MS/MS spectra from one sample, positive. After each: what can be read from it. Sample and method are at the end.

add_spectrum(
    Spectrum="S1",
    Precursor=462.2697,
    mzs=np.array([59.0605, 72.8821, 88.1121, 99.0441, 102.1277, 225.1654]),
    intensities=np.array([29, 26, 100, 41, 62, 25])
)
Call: Fragments with one fitting formula: 102.1277 C6H16N+, 99.0441 C5H7O2+, 88.1121 C5H14N+, 59.0605 C2H7N2+. The spectrum may be mixed. tR 10.0 min. Energy setting: 30.

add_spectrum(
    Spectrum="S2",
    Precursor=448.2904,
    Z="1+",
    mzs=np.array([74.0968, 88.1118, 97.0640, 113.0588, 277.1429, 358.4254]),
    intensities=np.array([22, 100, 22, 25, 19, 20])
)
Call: Tentative composition C22H42NO8+. tR 10.0 min. Energy setting: 30.
Peaks: 113.0588 C6H9O2+ | 97.0640 C6H9O+ | 88.1118 C5H14N+ | 74.0968 C4H12N+

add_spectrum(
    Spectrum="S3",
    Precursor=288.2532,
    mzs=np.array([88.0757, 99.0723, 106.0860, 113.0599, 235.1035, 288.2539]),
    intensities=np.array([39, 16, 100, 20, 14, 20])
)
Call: Tentatively Lauryl diethanolamide, CCCCCCCCCCCC(=O)N(CCO)CCO or a related isomer (C16H33NO3, [M+H]+). The spectrum may be mixed. tR 10.0 min. Energy setting: 30.
Peaks: 288.2539 C16H34NO3+ precursor | 113.0599 C6H9O2+ (C10H25NO lost) | 106.0860 C4H12NO2+ (C12H22O lost) | 88.0757 C4H10NO+
Candidates for C16H33NO3 [M+H]+, with the chance of each: Lauryl diethanolamide, CCCCCCCCCCCC(=O)N(CCO)CCO (32%) | other (68%)

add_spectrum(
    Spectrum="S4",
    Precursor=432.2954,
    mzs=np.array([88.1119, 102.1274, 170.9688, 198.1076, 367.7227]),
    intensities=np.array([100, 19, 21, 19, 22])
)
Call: Fragments with one fitting formula: 102.1274 C6H16N+, 88.1119 C5H14N+. Tentative formulas, best first: C22H42NO7+ (score 0.32, explains 51%). The spectrum may be mixed. tR 10.0 min. Energy setting: 30.

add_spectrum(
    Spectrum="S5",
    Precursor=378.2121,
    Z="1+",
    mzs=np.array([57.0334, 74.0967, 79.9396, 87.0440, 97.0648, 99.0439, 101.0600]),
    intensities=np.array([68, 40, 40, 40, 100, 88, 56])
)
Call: Tentative composition C17H32NO8+. This scan alone may not settle the call. tR 10.0 min. Energy setting: 30.
Peaks: 101.0600 C5H9O2+ | 99.0439 C5H7O2+ | 97.0648 C6H9O+ | 87.0440 C4H7O2+ | 74.0967 C4H12N+ | 57.0334 C3H5O+

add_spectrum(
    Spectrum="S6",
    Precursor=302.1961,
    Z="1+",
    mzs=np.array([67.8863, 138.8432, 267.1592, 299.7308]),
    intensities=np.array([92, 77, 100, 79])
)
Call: Tentative composition C15H28NO5+. Some main peaks are unassigned, so the spectrum may be mixed. tR 10.0 min. Energy setting: 30.

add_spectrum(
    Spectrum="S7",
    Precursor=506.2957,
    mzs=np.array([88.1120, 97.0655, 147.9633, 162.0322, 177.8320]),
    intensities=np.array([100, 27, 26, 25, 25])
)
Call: Fragments with one fitting formula: 88.1120 C5H14N+. The spectrum may be mixed. tR 10.0 min. Energy setting: 30.

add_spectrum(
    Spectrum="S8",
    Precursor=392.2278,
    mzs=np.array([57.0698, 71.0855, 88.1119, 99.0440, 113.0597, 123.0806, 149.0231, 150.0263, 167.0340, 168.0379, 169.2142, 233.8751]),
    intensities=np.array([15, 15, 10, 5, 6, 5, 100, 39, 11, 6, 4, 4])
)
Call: Tentative composition C18H34NO8+. This ion alone may not settle the call. The spectrum may be mixed. tR 10.0 min. Energy setting: 30.
Peaks: 167.0340 C8H7O4+ | 149.0231 C8H5O3+ | 123.0806 C8H11O+ | 113.0597 C6H9O2+ | 99.0440 C5H7O2+ | 88.1119 C5H14N+ | 71.0855 C5H11+ | 57.0698 C4H9+

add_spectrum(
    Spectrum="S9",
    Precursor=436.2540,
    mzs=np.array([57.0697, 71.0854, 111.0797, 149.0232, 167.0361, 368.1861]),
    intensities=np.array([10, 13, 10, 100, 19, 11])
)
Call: Fragments with one fitting formula: 71.0854 C5H11+, 57.0697 C4H9+. The spectrum may be mixed. tR 10.0 min. Energy setting: 30.

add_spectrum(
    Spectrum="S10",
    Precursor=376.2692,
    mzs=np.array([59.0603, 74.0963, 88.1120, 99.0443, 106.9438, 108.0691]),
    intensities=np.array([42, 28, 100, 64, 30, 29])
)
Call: Tentative composition C19H38NO6+. This scan alone may not settle the call. The spectrum may be mixed. tR 10.0 min. Energy setting: 30.
Peaks: 99.0443 C5H7O2+ | 88.1120 C5H14N+ | 74.0963 C4H12N+

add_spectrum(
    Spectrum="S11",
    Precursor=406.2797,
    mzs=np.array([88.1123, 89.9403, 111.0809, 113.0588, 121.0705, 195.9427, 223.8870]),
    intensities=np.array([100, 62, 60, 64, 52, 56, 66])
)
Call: Tentative composition C20H40NO7+. The spectrum may be mixed. tR 10.0 min. Energy setting: 30.

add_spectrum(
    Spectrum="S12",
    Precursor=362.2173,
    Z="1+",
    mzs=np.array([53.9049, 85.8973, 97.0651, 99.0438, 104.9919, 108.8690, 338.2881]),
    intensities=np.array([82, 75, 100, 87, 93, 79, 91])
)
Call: Tentative composition C17H32NO7+. This scan alone may not settle the call. Some main peaks are unassigned, so the spectrum may be mixed. tR 10.0 min. Energy setting: 30.

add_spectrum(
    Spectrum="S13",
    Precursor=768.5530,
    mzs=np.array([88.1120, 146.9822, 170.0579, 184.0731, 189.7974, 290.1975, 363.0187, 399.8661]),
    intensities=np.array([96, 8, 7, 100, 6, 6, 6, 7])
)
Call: Likely formula C43H78NO8P ([M+H]+, ion C43H79NO8P+). Likely class: Glycerophospholipids. The spectrum may be mixed. tR 10.0 min. Energy setting: 30.
Peaks: 184.0731 C5H15NO4P+ | 170.0579 C4H13NO4P+ | 88.1120 C5H14N+

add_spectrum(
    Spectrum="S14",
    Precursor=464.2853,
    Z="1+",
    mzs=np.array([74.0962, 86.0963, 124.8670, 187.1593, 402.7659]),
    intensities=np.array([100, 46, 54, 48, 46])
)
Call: Tentative composition C22H42NO9+. This ion alone may not settle the call. Some main peaks are unassigned, so the spectrum may be mixed. tR 10.0 min. Energy setting: 30.

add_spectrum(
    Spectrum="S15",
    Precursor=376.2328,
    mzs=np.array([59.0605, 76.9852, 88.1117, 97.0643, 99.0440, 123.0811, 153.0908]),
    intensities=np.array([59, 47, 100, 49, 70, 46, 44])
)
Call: Tentative composition C18H34NO7+. tR 10.0 min. Energy setting: 30.
Peaks: 153.0908 C9H13O2+ | 123.0811 C8H11O+ | 99.0440 C5H7O2+ | 97.0643 C6H9O+ | 88.1117 C5H14N+

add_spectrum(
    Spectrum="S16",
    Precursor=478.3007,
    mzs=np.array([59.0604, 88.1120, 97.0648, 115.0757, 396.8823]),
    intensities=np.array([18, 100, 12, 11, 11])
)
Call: Fragments with one fitting formula: 97.0648 C6H9O+, 88.1120 C5H14N+, 59.0604 C2H7N2+. The spectrum may be mixed. tR 10.0 min. Energy setting: 30.

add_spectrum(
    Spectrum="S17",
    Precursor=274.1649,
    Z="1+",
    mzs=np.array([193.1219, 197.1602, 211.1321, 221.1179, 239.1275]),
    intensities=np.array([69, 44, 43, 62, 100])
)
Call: Tentative composition C13H24NO5+. The spectrum may be mixed. tR 10.0 min. Energy setting: 30.
Peaks: 239.1275 C13H19O4+ (H2O + NH3 lost) | 211.1321 C12H19O3+ (CH5NO2 lost) | 193.1219 C12H17O2+ (CH7NO3 lost)

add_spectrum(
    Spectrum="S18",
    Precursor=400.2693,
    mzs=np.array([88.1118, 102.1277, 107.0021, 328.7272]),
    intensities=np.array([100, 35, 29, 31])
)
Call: Tentative composition C21H38NO6+. This scan alone may not settle the call. The spectrum may be mixed. tR 10.0 min. Energy setting: 30.
Peaks: 102.1277 C6H16N+ | 88.1118 C5H14N+

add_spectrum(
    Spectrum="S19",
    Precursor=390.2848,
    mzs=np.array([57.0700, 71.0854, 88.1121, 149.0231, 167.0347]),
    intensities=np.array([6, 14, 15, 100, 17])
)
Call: Tentative composition C20H40NO6+. This ion alone may not settle the call. The spectrum may be mixed. tR 10.0 min. Energy setting: 30.
Peaks: 149.0231 C8H5O3+ | 88.1121 C5H14N+ | 71.0854 C5H11+ | 57.0700 C4H9+

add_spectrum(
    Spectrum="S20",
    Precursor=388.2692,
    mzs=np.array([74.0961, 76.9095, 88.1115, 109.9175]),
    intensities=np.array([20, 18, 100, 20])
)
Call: Tentative composition C20H38NO6+. The spectrum may be mixed. tR 10.0 min. Energy setting: 30.
Peaks: 88.1115 C5H14N+ | 74.0961 C4H12N+

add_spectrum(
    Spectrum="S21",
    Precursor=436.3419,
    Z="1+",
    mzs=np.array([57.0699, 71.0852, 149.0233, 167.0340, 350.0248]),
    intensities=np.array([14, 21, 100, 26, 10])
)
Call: Likely formula C26H42O4 ([M+NH4]+, ion C26H46NO4+). Likely class: Benzene and substituted derivatives. tR 10.0 min. Energy setting: 30.
Peaks: 167.0340 C8H7O4+ | 149.0233 C8H5O3+ | 71.0852 C5H11+ | 57.0699 C4H9+
Candidates for C26H42O4 [M+NH4]+, with the chance of each: Dinonyl phthalate, CCCCCCCCCOC(=O)c1ccccc1C(=O)OCCCCCCCCC (11%) | Octyl decyl phthalate, CCCCCCCCCCOC(=O)c1ccccc1C(=O)OCCCCCCCC (5%) | 1-O-heptyl 2-O-undecyl benzene-1,2-dicarboxylate, CCCCCCCCCCCOC(=O)c1ccccc1C(=O)OCCCCCCC (4%) | bis(2-ethylheptyl) benzene-1,2-dicarboxylate, CCCCCC(CC)COC(=O)c1ccccc1C(=O)OCC(CC)CCCCC (3%) | other (77%)

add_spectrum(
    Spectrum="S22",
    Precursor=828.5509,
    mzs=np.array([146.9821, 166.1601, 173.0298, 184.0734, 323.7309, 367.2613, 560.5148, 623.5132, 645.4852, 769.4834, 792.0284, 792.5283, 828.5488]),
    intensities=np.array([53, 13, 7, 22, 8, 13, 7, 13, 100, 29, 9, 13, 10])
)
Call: Tentative composition C48H79NO8P+. This scan alone may not settle the call. The spectrum may be mixed. tR 10.0 min. Energy setting: 30.

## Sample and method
Organism: Caenorhabditis elegans
Acquired on: Thermo Orbitrap ID-X Tribrid
Sample: method: positive mode lipidomics, C18; time: day 1 adult; genotype: osm-8(dr170) mutant; medium: NGM plates with OP50, 51 mM NaCl; material: whole worms (day 1 adults); chromatography: Reversed phase; Thermo Accucore Vanquish C18+ UHPLC (100 x 2.1mm, 1.5um)
Data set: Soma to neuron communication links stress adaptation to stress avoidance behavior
